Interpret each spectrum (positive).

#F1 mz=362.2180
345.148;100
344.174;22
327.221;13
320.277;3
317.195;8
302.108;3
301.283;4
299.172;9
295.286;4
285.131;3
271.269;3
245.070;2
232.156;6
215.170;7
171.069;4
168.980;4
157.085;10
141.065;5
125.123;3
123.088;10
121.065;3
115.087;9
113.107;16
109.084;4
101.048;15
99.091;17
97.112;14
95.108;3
Ion formula C17H32NO7+; adduct and structure open. This scan alone may not settle the call. Much of the strong signal is not assigned to this ion. Elutes at 3.6 min.

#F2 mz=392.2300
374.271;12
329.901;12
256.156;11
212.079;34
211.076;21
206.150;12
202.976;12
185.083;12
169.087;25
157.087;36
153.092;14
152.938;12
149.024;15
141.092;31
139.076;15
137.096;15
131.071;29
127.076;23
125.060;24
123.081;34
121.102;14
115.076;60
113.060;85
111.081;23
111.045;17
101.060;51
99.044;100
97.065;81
Tentative composition C18H34NO8+. (p = 0.64). Elutes at 3.5 min.
Peak formulas, by exact mass: m/z 97.065 C6H9O+; m/z 99.044 C5H7O2+; m/z 101.060 C5H9O2+; m/z 111.045 C6H7O2+; m/z 111.081 C7H11O+; m/z 113.060 C6H9O2+; m/z 115.076 C6H11O2+; m/z 121.102 C9H13+; m/z 123.081 C8H11O+; m/z 125.060 C7H9O2+; m/z 127.076 C7H11O2+; m/z 131.071 C6H11O3+; m/z 137.096 C9H13O+; m/z 139.076 C8H11O2+; m/z 141.092 C8H13O2+; m/z 149.024 C8H5O3+; m/z 153.092 C9H13O2+; m/z 157.087 C8H13O3+; m/z 169.087 C9H13O3+; m/z 211.076 C14H11O2+; m/z 256.156 C13H22NO4+

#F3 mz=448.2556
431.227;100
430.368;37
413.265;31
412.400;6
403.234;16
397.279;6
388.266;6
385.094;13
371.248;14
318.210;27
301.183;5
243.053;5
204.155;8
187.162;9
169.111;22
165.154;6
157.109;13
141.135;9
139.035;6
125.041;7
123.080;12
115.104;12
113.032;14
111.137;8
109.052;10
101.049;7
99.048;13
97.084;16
Losses from the precursor: CH3NO to 403.234. Small ions: 157.109 C6H13N4O+. Elutes at 3.5 min.

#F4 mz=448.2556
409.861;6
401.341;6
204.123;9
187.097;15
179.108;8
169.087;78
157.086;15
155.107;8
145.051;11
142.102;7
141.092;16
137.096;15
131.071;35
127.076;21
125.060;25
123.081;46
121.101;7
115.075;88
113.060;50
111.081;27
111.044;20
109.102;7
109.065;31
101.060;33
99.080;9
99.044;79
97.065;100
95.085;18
Tentative composition C21H38NO9+. (p = 0.59). Elutes at 3.5 min.
Peak formulas, by exact mass: m/z 95.085 C7H11+; m/z 97.065 C6H9O+; m/z 99.044 C5H7O2+; m/z 99.080 C6H11O+; m/z 101.060 C5H9O2+; m/z 109.065 C7H9O+; m/z 109.102 C8H13+; m/z 111.044 C6H7O2+; m/z 111.081 C7H11O+; m/z 113.060 C6H9O2+; m/z 115.075 C6H11O2+; m/z 121.101 C9H13+; m/z 123.081 C8H11O+; m/z 125.060 C7H9O2+; m/z 127.076 C7H11O2+; m/z 131.071 C6H11O3+; m/z 137.096 C9H13O+; m/z 141.092 C8H13O2+; m/z 145.051 C6H9O4+; m/z 155.107 C9H15O2+; m/z 157.086 C8H13O3+; m/z 169.087 C9H13O3+; m/z 187.097 C9H15O4+; m/z 204.123 C9H18NO4+

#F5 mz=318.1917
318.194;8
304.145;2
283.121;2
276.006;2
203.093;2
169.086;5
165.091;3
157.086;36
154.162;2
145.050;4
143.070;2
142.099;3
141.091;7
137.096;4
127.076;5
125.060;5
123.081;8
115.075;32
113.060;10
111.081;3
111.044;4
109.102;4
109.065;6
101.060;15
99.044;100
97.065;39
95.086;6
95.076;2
Likely formula C15H24O6 ([M+NH4]+, ion C15H28NO6+). (p = 0.88). Elutes at 4.0 min.
Candidates for C15H24O6 [M+NH4]+, with the chance of each: CC=COC1C(C2COC(C)(C)O2)OC2OC(C)(C)OC21: 11%; not listed: 89%
Peak formulas, by exact mass: m/z 95.086 C7H11+; m/z 97.065 C6H9O+; m/z 99.044 C5H7O2+; m/z 101.060 C5H9O2+; m/z 109.065 C7H9O+; m/z 109.102 C8H13+; m/z 111.044 C6H7O2+; m/z 113.060 C6H9O2+; m/z 115.075 C6H11O2+; m/z 123.081 C8H11O+; m/z 125.060 C7H9O2+; m/z 127.076 C7H11O2+; m/z 137.096 C9H13O+; m/z 141.091 C8H13O2+; m/z 145.050 C6H9O4+; m/z 157.086 C8H13O3+; m/z 169.086 C9H13O3+; m/z 318.194 precursor

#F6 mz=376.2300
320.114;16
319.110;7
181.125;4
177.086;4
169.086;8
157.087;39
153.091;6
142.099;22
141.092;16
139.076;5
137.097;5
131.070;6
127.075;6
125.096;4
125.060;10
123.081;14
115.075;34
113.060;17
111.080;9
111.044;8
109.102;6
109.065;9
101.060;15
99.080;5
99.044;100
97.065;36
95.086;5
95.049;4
Candidate ion formulas, none certain: C16H35NNaO7+ (score 0.74, explains 92%). The first would be C16H35NO7 as [M+Na]+. Under C16H35NNaO7+: fragment formulas: 169.086 C9H13O3+, 157.087 C8H13O3+, 153.091 C9H13O2+, 141.092 C8H13O2+, 139.076 C8H11O2+, 137.097 C9H13O+, 131.070 C6H11O3+, 127.075 C7H11O2+, 125.060 C7H9O2+, 123.081 C8H11O+, 115.075 C6H11O2+, 113.060 C6H9O2+, 111.080 C7H11O+, 111.044 C6H7O2+, 109.102 C8H13+, 109.065 C7H9O+, 101.060 C5H9O2+, 99.080 C6H11O+, 99.044 C5H7O2+, 97.065 C6H9O+, 95.086 C7H11+, 95.049 C6H7O+. Elutes at 3.9 min.

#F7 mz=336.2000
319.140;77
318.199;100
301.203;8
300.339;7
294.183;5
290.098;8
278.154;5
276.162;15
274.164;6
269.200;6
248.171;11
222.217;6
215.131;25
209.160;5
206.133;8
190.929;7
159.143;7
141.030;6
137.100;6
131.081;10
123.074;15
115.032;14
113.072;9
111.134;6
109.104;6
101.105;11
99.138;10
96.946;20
Small ions: 141.030 C5H5N2O3+, 131.081 C5H11N2O2+. Elutes at 3.6 min.

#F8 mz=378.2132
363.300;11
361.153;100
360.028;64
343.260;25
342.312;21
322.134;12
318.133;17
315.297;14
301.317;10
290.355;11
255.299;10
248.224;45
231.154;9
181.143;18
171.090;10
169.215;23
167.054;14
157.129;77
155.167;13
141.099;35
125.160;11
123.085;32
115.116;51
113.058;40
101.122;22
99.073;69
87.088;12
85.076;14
Tentative composition C17H32NO8+. This scan alone may not settle the call. Much of the strong signal is not assigned to this ion. Elutes at 4.0 min.

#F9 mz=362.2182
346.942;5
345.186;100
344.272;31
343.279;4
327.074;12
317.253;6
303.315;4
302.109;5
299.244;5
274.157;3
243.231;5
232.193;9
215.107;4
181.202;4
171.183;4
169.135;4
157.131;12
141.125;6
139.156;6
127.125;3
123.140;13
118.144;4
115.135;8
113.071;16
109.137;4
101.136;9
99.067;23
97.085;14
Ion formula C17H32NO7+; adduct and structure open. This scan alone may not settle the call. Elutes at 4.0 min.

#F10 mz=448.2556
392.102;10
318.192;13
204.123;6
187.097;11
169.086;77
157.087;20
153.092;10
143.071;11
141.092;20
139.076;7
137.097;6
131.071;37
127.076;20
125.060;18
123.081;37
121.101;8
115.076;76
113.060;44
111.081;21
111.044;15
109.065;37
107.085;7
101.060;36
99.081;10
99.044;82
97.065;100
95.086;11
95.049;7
Tentative composition C21H38NO9+. (p = 0.59). Elutes at 3.9 min.
Peak formulas, by exact mass: m/z 95.049 C6H7O+; m/z 95.086 C7H11+; m/z 97.065 C6H9O+; m/z 99.044 C5H7O2+; m/z 99.081 C6H11O+; m/z 101.060 C5H9O2+; m/z 107.085 C8H11+; m/z 109.065 C7H9O+; m/z 111.044 C6H7O2+; m/z 111.081 C7H11O+; m/z 113.060 C6H9O2+; m/z 115.076 C6H11O2+; m/z 121.101 C9H13+; m/z 123.081 C8H11O+; m/z 125.060 C7H9O2+; m/z 127.076 C7H11O2+; m/z 131.071 C6H11O3+; m/z 137.097 C9H13O+; m/z 139.076 C8H11O2+; m/z 141.092 C8H13O2+; m/z 143.071 C7H11O3+; m/z 153.092 C9H13O2+; m/z 157.087 C8H13O3+; m/z 169.086 C9H13O3+; m/z 187.097 C9H15O4+; m/z 204.123 C9H18NO4+; m/z 318.192 C15H28NO6+

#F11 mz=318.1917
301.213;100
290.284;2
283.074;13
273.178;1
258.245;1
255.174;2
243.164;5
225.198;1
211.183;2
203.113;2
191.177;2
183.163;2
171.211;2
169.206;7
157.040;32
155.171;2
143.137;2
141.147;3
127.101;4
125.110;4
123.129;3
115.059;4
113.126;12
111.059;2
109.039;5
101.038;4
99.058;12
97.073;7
Ion formula C15H28NO6+; adduct and structure open. This scan alone may not settle the call. Much of the strong signal is not assigned to this ion. Elutes at 3.8 min.

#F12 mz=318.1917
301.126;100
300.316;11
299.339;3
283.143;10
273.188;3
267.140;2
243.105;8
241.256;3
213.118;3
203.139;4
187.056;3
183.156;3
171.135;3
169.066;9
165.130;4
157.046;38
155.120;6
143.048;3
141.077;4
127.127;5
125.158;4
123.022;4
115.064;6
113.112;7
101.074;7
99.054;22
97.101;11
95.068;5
Ion formula C15H28NO6+; adduct and structure open. This scan alone may not settle the call. Much of the strong signal is not assigned to this ion. Elutes at 4.0 min.

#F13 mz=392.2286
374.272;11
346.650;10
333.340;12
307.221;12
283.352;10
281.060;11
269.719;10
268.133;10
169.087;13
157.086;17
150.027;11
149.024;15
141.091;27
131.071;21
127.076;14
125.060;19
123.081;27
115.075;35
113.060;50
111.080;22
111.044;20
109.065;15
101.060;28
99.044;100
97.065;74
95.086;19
Tentative composition C18H34NO8+. (p = 0.64). Elutes at 3.9 min.
Peak formulas, by exact mass: m/z 95.086 C7H11+; m/z 97.065 C6H9O+; m/z 99.044 C5H7O2+; m/z 101.060 C5H9O2+; m/z 109.065 C7H9O+; m/z 111.044 C6H7O2+; m/z 111.080 C7H11O+; m/z 113.060 C6H9O2+; m/z 115.075 C6H11O2+; m/z 123.081 C8H11O+; m/z 125.060 C7H9O2+; m/z 127.076 C7H11O2+; m/z 131.071 C6H11O3+; m/z 141.091 C8H13O2+; m/z 149.024 C8H5O3+; m/z 157.086 C8H13O3+; m/z 169.087 C9H13O3+

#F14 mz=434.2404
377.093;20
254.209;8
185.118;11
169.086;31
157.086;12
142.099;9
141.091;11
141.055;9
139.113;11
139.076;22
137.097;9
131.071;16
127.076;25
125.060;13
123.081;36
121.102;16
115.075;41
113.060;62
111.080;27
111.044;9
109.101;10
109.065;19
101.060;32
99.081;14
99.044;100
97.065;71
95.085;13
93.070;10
Tentative composition C20H36NO9+. (p = 0.71). Elutes at 3.8 min.
Peak formulas, by exact mass: m/z 93.070 C7H9+; m/z 95.085 C7H11+; m/z 97.065 C6H9O+; m/z 99.044 C5H7O2+; m/z 99.081 C6H11O+; m/z 101.060 C5H9O2+; m/z 109.065 C7H9O+; m/z 109.101 C8H13+; m/z 111.044 C6H7O2+; m/z 111.080 C7H11O+; m/z 113.060 C6H9O2+; m/z 115.075 C6H11O2+; m/z 121.102 C9H13+; m/z 123.081 C8H11O+; m/z 125.060 C7H9O2+; m/z 127.076 C7H11O2+; m/z 131.071 C6H11O3+; m/z 137.097 C9H13O+; m/z 139.076 C8H11O2+; m/z 139.113 C9H15O+; m/z 141.055 C7H9O3+; m/z 141.091 C8H13O2+; m/z 157.086 C8H13O3+; m/z 169.086 C9H13O3+; m/z 185.118 C10H17O3+

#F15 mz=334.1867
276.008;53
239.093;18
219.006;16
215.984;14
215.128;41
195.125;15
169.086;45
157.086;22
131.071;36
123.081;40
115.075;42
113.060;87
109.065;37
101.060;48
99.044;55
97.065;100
Likely formula C15H24O7 ([M+NH4]+, ion C15H28NO7+). This scan alone may not settle the call. (p = 0.75). Elutes at 3.6 min.
Peak formulas, by exact mass: m/z 97.065 C6H9O+; m/z 99.044 C5H7O2+; m/z 101.060 C5H9O2+; m/z 109.065 C7H9O+; m/z 113.060 C6H9O2+; m/z 115.075 C6H11O2+; m/z 123.081 C8H11O+; m/z 131.071 C6H11O3+; m/z 157.086 C8H13O3+; m/z 169.086 C9H13O3+; m/z 195.125 C11H17NO2+•; m/z 215.128 C11H19O4+; m/z 239.093 C12H15O5+ loss of C3H13NO2

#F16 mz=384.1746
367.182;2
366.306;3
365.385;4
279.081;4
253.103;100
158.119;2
Tentatively Quetiapine, OCCOCCN1CCN(C2=Nc3ccccc3Sc3ccccc32)CC1 (C21H25N3O2S, [M+H]+). This scan alone may not settle the call. (p = 0.54). Elutes at 3.8 min.
Candidates for C21H25N3O2S [M+H]+, with the chance of each: Quetiapine, OCCOCCN1CCN(C2=Nc3ccccc3Sc3ccccc32)CC1: 54%; not listed: 46%
Peak formulas, by exact mass: m/z 253.103 C20H13+

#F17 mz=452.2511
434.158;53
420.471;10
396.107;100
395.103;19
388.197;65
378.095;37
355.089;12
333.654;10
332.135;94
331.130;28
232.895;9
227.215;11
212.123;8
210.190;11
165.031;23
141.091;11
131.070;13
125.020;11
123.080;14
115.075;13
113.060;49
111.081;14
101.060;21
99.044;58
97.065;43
Small ions: 111.081 C7H11O+, 101.060 C5H9O2+, 99.044 C5H7O2+. Elutes at 3.5 min.

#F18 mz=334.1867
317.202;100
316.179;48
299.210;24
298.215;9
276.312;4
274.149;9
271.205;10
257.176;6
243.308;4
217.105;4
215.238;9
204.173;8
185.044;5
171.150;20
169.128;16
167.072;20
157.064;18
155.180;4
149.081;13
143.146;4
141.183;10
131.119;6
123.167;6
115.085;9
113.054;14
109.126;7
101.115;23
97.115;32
Ion formula C15H28NO7+; adduct and structure open. This scan alone may not settle the call. Much of the strong signal is not assigned to this ion. Elutes at 3.6 min.

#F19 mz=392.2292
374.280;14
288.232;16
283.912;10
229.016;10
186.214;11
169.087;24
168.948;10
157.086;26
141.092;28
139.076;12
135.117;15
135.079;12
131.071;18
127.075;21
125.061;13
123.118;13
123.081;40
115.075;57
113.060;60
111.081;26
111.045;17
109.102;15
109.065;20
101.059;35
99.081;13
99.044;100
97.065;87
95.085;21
Tentative composition C18H34NO8+. (p = 0.64). Elutes at 3.7 min.
Peak formulas, by exact mass: m/z 95.085 C7H11+; m/z 97.065 C6H9O+; m/z 99.044 C5H7O2+; m/z 99.081 C6H11O+; m/z 101.059 C5H9O2+; m/z 109.065 C7H9O+; m/z 109.102 C8H13+; m/z 111.045 C6H7O2+; m/z 111.081 C7H11O+; m/z 113.060 C6H9O2+; m/z 115.075 C6H11O2+; m/z 123.081 C8H11O+; m/z 125.061 C7H9O2+; m/z 127.075 C7H11O2+; m/z 131.071 C6H11O3+; m/z 135.117 C10H15+; m/z 139.076 C8H11O2+; m/z 141.092 C8H13O2+; m/z 157.086 C8H13O3+

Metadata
MS platform: LTQ Velos ETD
Run type: pooled QC
Method: LC-MS/MS lipidomics positive mode
Title: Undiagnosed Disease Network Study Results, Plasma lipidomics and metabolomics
